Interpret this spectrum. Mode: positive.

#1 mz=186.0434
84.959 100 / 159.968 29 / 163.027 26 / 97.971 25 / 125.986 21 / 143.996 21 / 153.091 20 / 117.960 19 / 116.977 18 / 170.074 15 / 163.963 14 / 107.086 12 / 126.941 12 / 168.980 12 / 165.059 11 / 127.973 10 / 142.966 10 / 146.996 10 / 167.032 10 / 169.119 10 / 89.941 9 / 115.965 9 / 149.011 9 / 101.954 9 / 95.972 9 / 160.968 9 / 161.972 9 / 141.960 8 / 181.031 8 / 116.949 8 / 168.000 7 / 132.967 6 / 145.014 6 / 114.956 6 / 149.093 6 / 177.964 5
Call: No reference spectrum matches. Formula: undetermined. Mass differences fit C3H6 to 143.996. RT 23 s.

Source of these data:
Instrument: maXis 4G
Study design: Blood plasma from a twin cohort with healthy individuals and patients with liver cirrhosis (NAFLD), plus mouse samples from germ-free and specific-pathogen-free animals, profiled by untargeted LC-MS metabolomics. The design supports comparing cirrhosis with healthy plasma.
Run type: blank
Data set: Nobel twin study blood plasma
Keywords: blood, serum, twins, NAFLD, Cirrhosis
